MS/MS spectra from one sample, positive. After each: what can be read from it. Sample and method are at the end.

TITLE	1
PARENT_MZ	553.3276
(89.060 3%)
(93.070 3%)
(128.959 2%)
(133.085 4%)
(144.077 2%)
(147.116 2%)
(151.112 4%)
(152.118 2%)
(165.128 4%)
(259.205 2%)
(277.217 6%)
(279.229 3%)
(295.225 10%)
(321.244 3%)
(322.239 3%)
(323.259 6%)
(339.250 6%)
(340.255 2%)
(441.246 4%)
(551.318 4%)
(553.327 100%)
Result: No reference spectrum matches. Formula: undetermined. By mass alone: 144.077 C5H10N3O2+, 133.085 C6H13O3+, 93.070 C7H9+, 89.060 C4H9O2+. RT 365 s.

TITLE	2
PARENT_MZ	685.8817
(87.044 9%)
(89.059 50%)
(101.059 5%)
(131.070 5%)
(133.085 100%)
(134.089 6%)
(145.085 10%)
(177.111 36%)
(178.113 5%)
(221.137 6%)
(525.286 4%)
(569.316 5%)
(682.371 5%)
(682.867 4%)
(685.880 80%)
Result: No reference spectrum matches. Formula: undetermined. By mass alone: 145.085 C7H13O3+, 133.085 C6H13O3+, 131.070 C6H11O3+, 89.059 C4H9O2+, 87.044 C4H7O2+. RT 253 s.

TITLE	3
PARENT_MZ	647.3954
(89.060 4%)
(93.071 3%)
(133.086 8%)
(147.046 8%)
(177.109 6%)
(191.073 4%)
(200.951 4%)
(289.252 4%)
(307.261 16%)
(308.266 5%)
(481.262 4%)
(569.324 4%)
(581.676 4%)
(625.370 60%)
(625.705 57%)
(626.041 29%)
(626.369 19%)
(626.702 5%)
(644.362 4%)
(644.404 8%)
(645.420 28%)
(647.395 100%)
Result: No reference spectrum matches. Formula: undetermined. By mass alone: 133.086 C6H13O3+, 89.060 C4H9O2+. RT 445 s.

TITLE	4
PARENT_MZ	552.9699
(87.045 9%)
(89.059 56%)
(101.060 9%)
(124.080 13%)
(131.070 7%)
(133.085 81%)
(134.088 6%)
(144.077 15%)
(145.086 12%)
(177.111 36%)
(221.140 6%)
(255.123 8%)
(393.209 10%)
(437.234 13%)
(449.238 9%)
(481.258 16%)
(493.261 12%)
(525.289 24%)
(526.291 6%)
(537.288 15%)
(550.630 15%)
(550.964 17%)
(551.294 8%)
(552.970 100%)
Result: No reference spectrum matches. Formula: undetermined. By mass alone: 145.086 C7H13O3+, 131.070 C6H11O3+, 101.060 C5H9O2+, 89.059 C4H9O2+. RT 263 s.

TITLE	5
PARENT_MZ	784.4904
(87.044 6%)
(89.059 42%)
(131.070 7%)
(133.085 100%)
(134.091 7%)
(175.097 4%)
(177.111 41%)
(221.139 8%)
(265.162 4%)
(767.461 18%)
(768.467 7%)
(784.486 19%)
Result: [M+NH4]+ of C34H70O18, probably HO-PEG17-OH, OCCOCCOCCOCCOCCOCCOCCOCCOCCOCCOCCOCCOCCOCCOCCOCCOCCO. Likely class: Organooxygen compounds. RT 230 s.
Candidates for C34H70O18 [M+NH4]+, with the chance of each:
- HO-PEG17-OH, OCCOCCOCCOCCOCCOCCOCCOCCOCCOCCOCCOCCOCCOCCOCCOCCOCCO (0.80)
- none of these (0.20)
Peak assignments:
- m/z 784.486 C34H74NO18+ (precursor)
- m/z 767.461 C34H71O18+ (loss of NH3)
- m/z 221.139 C10H21O5+
- m/z 177.111 C8H17O4+
- m/z 175.097 C8H15O4+
- m/z 133.085 C6H13O3+
- m/z 131.070 C6H11O3+
- m/z 89.059 C4H9O2+
- m/z 87.044 C4H7O2+

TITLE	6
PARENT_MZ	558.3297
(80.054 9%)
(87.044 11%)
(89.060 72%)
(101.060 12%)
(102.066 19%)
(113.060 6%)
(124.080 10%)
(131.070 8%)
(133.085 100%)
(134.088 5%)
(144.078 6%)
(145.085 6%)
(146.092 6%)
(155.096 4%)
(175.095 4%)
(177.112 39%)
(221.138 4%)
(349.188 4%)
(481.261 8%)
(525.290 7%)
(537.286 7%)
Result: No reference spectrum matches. Formula: undetermined. By mass alone: 146.092 C5H12N3O2+, 131.070 C6H11O3+, 113.060 C6H9O2+, 101.060 C5H9O2+, 89.060 C4H9O2+, 87.044 C4H7O2+. RT 265 s.

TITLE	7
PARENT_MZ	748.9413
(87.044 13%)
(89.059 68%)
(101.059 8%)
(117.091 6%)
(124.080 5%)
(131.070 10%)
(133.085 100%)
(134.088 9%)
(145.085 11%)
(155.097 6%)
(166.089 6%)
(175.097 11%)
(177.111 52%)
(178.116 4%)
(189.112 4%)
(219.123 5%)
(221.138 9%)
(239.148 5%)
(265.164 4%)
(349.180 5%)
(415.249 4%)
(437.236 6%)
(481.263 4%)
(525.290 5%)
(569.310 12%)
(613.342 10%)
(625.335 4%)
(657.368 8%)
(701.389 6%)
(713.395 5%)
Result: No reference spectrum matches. Formula: undetermined. By mass alone: 145.085 C7H13O3+, 133.085 C6H13O3+, 131.070 C6H11O3+, 117.091 C6H13O2+, 101.059 C5H9O2+, 89.059 C4H9O2+, 87.044 C4H7O2+. RT 258 s.

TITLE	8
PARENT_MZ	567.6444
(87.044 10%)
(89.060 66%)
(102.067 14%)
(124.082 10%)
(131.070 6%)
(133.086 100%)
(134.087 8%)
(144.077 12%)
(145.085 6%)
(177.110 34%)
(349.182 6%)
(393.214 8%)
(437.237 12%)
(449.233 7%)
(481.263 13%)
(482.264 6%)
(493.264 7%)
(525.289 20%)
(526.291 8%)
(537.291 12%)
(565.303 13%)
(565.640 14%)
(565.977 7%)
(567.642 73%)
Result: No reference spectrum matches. Formula: undetermined. By mass alone: 133.086 C6H13O3+, 131.070 C6H11O3+, 89.060 C4H9O2+, 87.044 C4H7O2+. RT 265 s.

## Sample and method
Source given for the study: Marine Sediment
Instrument: impact
Method: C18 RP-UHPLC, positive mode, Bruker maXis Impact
Extract: 50% methanol
Material: marine reef sediment
Title: SEED Sediment Samples Dec 2018
